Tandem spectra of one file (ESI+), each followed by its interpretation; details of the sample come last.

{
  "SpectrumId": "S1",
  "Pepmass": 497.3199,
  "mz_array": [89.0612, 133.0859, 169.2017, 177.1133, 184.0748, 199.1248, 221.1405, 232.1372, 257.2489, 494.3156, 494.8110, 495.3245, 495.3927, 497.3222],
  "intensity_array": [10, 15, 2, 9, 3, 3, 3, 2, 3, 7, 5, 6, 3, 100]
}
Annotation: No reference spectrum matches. Formula: undetermined. Low-mass fragments fit 133.0859 C6H13O3+. It comes off at 391 s.

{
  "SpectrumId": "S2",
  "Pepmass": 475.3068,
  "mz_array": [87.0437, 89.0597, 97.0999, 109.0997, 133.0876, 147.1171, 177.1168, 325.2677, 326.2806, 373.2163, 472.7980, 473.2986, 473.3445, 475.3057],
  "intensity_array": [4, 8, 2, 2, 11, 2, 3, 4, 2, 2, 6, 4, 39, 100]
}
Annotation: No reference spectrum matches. Formula: undetermined. Low-mass fragments fit 147.1171 C11H15+, 89.0597 C4H9O2+, 87.0437 C4H7O2+. It comes off at 393 s.

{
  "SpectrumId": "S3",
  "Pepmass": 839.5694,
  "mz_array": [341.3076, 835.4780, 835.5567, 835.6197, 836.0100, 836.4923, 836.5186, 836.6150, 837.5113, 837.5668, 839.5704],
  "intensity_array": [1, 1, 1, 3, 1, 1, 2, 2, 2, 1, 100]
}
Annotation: Ion formula probably C41H84NaO15+. This ion alone may not settle the call. It comes off at 393 s.

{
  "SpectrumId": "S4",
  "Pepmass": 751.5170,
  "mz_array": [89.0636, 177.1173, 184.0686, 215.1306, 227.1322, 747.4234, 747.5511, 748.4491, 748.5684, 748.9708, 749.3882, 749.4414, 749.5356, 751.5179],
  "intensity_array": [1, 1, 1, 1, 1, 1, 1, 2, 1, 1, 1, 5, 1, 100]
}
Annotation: Ion formula probably C37H76NaO13+. This ion alone may not settle the call. It comes off at 394 s.

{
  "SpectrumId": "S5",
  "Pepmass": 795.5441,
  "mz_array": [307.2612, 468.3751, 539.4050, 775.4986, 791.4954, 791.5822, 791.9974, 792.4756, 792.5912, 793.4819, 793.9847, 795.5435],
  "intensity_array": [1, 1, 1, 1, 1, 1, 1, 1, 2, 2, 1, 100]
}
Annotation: Ion formula probably C39H80NaO14+. This ion alone may not settle the call. It comes off at 394 s.

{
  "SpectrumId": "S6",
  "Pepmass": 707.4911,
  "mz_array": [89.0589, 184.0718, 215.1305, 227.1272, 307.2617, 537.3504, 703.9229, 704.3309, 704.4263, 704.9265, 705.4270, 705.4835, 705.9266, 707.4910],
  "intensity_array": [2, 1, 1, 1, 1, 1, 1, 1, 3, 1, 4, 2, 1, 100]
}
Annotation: Ion formula probably C35H72NaO12+. This ion alone may not settle the call. It comes off at 394 s.

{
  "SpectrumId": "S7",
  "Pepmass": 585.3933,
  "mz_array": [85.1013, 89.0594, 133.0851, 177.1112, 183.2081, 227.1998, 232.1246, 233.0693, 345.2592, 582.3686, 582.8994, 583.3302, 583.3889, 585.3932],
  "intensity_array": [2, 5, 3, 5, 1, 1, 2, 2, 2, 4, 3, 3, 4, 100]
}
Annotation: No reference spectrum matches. Formula: undetermined. Low-mass fragments fit 89.0594 C4H9O2+, 85.1013 C6H13+. It comes off at 394 s.

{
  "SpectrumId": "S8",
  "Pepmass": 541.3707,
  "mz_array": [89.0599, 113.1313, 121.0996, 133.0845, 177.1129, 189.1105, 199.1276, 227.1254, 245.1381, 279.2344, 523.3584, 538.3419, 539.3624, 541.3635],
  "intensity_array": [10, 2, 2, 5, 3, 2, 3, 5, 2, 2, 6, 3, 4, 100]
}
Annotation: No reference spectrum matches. Formula: undetermined. Precursor loses H2O to 523.3584. Low-mass fragments fit 89.0599 C4H9O2+. It comes off at 395 s.

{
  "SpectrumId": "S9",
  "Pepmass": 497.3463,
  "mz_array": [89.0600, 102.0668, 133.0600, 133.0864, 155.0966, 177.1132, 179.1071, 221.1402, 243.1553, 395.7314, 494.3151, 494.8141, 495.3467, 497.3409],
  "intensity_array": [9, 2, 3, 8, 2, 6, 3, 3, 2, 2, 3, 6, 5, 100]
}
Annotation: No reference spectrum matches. Formula: undetermined. Low-mass fragments fit 133.0864 C6H13O3+, 89.0600 C4H9O2+. It comes off at 396 s.

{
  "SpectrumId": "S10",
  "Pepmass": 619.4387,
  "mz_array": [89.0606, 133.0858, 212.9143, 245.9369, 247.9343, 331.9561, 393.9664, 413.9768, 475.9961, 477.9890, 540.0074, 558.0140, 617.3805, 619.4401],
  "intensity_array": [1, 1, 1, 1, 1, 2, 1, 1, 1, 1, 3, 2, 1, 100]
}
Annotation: Composition C31H64NaO10+; not identified further. This ion alone may not settle the call. It comes off at 398 s.

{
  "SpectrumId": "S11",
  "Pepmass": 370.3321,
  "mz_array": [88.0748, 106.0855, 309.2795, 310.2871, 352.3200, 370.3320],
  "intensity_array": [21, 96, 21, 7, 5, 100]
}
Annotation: Likely the lipid FA 18:1 amide of diethanolamine (C22H43NO3, [M+H]+). Confidence 0.87. It comes off at 398 s.
Peaks: 370.3320 = C22H44NO3+ (precursor); 352.3200 = C22H42NO2+ (H2O lost); 309.2795 = C20H37O2+ (C2H7NO lost); 106.0855 = C4H12NO2+; 88.0748 = C4H10NO+

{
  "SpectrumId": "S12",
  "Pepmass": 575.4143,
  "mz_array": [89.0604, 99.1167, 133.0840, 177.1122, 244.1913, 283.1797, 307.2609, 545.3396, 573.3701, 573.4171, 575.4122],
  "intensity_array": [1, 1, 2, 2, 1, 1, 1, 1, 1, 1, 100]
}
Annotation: Ion formula probably C29H60NaO9+. A better scan would help confirm this. It comes off at 398 s.

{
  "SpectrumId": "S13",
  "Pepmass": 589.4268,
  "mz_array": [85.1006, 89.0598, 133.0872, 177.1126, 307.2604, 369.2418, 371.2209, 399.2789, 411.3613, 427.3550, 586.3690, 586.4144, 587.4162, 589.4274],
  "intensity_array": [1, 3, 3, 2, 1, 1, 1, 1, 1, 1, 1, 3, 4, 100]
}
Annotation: Ion formula probably C30H62NaO9+. A better scan would help confirm this. It comes off at 399 s.

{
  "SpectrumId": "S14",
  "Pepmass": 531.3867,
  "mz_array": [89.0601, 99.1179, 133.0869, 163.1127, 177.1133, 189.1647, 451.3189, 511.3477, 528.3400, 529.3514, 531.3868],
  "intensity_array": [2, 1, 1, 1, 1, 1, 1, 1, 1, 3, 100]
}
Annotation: Composition C27H56NaO8+; not identified further. This ion alone may not settle the call. It comes off at 400 s.

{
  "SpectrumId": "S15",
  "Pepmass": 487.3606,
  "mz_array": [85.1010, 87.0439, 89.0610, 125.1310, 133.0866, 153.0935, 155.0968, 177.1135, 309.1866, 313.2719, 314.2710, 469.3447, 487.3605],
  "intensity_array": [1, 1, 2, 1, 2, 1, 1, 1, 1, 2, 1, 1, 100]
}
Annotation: Ion formula probably C25H52NaO7+. A better scan would help confirm this. It comes off at 400 s.

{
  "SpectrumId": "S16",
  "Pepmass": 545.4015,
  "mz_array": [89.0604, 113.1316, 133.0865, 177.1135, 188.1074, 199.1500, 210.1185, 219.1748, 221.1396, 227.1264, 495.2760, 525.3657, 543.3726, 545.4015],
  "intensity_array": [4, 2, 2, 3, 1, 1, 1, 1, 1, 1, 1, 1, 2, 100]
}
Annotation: Ion formula probably C28H58NaO8+. A better scan would help confirm this. It comes off at 401 s.

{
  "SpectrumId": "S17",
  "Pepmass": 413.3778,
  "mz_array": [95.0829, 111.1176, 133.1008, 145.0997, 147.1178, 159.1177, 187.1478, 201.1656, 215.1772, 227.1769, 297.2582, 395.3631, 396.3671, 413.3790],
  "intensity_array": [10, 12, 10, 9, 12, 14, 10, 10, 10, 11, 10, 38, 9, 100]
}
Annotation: Ion formula probably C29H49O+. It comes off at 401 s.

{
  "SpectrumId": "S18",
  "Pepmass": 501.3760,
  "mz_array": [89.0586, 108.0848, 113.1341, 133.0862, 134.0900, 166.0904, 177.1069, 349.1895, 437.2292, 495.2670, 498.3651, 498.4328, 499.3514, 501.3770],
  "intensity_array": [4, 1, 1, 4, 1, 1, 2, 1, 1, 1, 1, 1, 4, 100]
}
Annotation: Ion formula probably C26H54NaO7+. A better scan would help confirm this. It comes off at 401 s.

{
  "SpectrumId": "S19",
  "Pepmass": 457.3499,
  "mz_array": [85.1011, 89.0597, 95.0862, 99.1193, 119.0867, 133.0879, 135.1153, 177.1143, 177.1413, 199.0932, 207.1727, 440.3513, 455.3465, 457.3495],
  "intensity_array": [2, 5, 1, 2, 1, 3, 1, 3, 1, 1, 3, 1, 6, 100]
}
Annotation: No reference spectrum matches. Formula: undetermined. Low-mass fragments fit 89.0597 C4H9O2+, 85.1011 C6H13+. It comes off at 402 s.

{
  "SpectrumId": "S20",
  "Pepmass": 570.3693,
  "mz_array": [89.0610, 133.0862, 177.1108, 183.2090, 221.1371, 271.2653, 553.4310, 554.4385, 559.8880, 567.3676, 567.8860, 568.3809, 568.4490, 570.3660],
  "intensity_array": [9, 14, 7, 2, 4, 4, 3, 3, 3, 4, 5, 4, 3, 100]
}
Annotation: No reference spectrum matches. Formula: undetermined. Low-mass fragments fit 133.0862 C6H13O3+. It comes off at 404 s.

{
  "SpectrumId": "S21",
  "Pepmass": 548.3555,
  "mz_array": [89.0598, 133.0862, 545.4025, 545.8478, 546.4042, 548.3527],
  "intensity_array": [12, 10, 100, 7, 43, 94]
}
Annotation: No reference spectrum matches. Formula: undetermined. Low-mass fragments fit 133.0862 C6H13O3+, 89.0598 C4H9O2+. It comes off at 405 s.

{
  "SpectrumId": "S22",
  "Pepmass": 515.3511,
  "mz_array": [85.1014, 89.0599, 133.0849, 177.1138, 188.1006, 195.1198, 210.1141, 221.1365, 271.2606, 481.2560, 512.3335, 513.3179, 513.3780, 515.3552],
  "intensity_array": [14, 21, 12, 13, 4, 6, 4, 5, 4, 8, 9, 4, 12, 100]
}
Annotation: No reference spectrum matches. Formula: undetermined. Low-mass fragments fit 89.0599 C4H9O2+, 85.1014 C6H13+. It comes off at 407 s.

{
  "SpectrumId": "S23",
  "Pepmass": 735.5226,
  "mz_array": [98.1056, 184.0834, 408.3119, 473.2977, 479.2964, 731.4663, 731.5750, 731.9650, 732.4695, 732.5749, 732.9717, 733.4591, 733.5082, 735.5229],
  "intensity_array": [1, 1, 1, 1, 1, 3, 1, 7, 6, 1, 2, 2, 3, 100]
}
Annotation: Ion formula probably C37H76NaO12+. This ion alone may not settle the call. It comes off at 407 s.

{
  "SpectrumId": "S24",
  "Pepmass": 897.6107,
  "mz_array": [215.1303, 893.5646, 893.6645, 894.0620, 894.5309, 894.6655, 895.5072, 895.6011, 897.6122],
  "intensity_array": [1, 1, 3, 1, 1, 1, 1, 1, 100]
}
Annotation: Ion formula probably C44H90NaO16+. This ion alone may not settle the call. It comes off at 408 s.

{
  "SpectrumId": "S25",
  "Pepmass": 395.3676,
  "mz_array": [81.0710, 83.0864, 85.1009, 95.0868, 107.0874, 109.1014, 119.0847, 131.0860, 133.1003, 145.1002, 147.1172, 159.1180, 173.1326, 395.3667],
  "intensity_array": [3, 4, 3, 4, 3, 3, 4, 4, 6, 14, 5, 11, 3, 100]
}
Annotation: Ion formula probably C29H47+. It comes off at 413 s.

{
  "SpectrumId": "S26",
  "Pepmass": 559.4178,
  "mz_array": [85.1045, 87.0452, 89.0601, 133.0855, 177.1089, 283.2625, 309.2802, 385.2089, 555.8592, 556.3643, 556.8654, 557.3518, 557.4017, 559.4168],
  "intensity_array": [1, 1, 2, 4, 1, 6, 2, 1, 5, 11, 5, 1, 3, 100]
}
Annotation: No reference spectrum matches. Formula: undetermined. Low-mass fragments fit 133.0855 C6H13O3+, 89.0601 C4H9O2+. It comes off at 415 s.

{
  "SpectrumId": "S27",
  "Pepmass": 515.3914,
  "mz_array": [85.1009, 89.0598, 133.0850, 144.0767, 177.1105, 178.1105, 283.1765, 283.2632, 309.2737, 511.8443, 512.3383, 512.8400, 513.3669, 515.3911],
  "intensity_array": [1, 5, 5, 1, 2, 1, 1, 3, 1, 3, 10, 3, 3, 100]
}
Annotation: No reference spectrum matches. Formula: undetermined. Low-mass fragments fit 89.0598 C4H9O2+, 85.1009 C6H13+. It comes off at 417 s.

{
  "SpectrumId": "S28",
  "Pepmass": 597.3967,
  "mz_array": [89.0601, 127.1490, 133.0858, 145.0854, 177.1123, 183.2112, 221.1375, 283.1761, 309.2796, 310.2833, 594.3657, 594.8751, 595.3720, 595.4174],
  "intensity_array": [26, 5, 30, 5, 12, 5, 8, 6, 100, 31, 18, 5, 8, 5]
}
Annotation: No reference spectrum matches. Formula: undetermined. Low-mass fragments fit 133.0858 C6H13O3+, 89.0601 C4H9O2+. It comes off at 422 s.

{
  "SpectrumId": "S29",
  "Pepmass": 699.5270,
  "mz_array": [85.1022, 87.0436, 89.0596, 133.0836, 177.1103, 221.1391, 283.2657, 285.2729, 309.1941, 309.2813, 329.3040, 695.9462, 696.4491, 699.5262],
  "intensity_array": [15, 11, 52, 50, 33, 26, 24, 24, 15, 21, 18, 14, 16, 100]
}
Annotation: Ion formula probably C36H75O12+. A better scan would help confirm this. It comes off at 422 s.
